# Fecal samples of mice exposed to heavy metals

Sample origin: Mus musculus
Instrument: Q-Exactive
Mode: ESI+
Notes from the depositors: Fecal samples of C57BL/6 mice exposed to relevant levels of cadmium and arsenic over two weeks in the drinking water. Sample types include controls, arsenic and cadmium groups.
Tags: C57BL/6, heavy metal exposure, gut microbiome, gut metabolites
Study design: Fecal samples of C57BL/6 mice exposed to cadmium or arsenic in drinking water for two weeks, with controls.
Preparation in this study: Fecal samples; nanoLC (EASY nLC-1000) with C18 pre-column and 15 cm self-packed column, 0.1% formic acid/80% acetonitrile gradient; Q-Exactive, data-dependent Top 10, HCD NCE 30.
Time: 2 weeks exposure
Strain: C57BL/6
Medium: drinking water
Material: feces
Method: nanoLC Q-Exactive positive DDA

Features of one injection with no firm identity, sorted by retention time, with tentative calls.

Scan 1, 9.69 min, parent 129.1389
**tall** 112.113 [C7H14N+ (loss of NH3)],129.139 [C7H17N2+ (precursor)]
**medium** 55.055 [C4H7+ (loss of C3H10N2)],69.071 [C5H9+ (loss of C2H8N2)],71.050,72.082 [C4H10N+ (loss of C3H7N)],83.086 [C6H11+ (loss of CH6N2)],84.045,84.082 [C5H10N+ (loss of C2H7N)],111.081
Interpretation: Likely formula C7H16N2 ([M+H]+, ion C7H17N2+). Estimated probability 0.88.

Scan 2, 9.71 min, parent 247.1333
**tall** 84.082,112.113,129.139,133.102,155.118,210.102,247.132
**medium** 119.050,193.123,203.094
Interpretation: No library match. Formula: undetermined. Low-mass fragments fit 133.102 C10H13+, 129.139 C7H17N2+, 112.113 C7H14N+, 84.082 C5H10N+.

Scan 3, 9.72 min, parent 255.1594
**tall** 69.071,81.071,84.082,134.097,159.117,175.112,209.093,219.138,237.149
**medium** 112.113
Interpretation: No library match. Formula: undetermined. Precursor loses H2O to 237.149, 2 H2O to 219.138. Low-mass fragments fit 134.097 C9H12N+, 112.113 C7H14N+, 84.082 C5H10N+, 81.071 C6H9+, 69.071 C5H9+.

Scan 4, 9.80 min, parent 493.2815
**tall** 265.086,493.282 [C28H37N4O4+ (precursor)]
**medium** 98.097 [C6H12N+],100.076 [C5H10NO+],155.118 [C8H15N2O+],214.192 [C11H24N3O+],229.203 [C11H25N4O+],251.071 [C16H11O3+],464.256 [C27H34N3O4+ (loss of CH3N)],476.256 [C28H34N3O4+ (loss of NH3)]
Interpretation: [M+H]+ of C28H36N4O4; a weak lead is O=C1C2c3cc(ccc3OC2c2ccc(O)cc2)C2CC(O)=NCCCN1CCCCNCCCN2 or something close to it. Likely class: 2-arylbenzofuran flavonoids. Estimated probability 0.52.
Candidates for C28H36N4O4 [M+H]+, with the chance of each: O=C1C2c3cc(ccc3OC2c2ccc(O)cc2)C2CC(O)=NCCCN1CCCCNCCCN2 (35%); O=C1CC2NCCCNCCCCN(CCCN1)C(=O)C=Cc1ccc(O)c(c1)Oc1ccc2cc1 (12%); O=C1CC2NCCCNCCCCN(CCCN1)C(=O)C1c3c(cccc32)OC1c1ccc(O)cc1 (11%); O=C1CC2NCCCCNCCCN(CCCN1)C(=O)C1c3cc2ccc3OC1c1ccc(O)cc1 (6%); none of these (36%)

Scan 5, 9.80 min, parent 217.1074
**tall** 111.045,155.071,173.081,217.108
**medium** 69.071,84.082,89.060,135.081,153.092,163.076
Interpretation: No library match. Formula: undetermined. Precursor loses 3 H2O to 163.076, CH2O2 + H2O to 153.092. Low-mass fragments fit 111.045 C6H7O2+, 89.060 C4H9O2+, 84.082 C5H10N+, 69.071 C5H9+.

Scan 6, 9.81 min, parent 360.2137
**tall** 86.097 [C5H12N+],201.124 [C9H17N2O3+]
**medium** 72.082 [C4H10N+],132.102 [C6H14NO2+]
**short** 70.066 [C4H8N+],84.082 [C5H10N+],110.072 [C5H8N3+],114.056 [C5H8NO2+],116.071 [C5H10NO2+],155.118 [C8H15N2O+]
Interpretation: [M+H]+ of C16H29N3O6; a weak lead is Asp-Ile-Ile, CCC(C)C(NC(=O)C(NC(=O)C(N)CC(=O)O)C(C)CC)C(=O)O or something close to it. Estimated probability 0.50.

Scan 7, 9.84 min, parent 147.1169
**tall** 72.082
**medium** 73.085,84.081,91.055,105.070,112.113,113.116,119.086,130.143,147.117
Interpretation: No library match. Formula: undetermined. Precursor loses C2H4 to 119.086, C3H6 to 105.070, C4H8 to 91.055. Low-mass fragments fit 119.086 C9H11+, 105.070 C8H9+, 91.055 C7H7+.

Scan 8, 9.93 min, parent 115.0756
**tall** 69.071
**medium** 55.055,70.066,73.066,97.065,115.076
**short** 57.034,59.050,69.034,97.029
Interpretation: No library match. Formula: undetermined. Precursor loses H2O to 97.065, C2H2O to 73.066, CH2O2 to 69.071, C2H4O2 to 55.055. Low-mass fragments fit 97.065 C6H9O+, 73.066 C4H9O+, 70.066 C4H8N+, 69.071 C5H9+, 69.034 C4H5O+, 59.050 C3H7O+, 57.034 C3H5O+, 55.055 C4H7+.
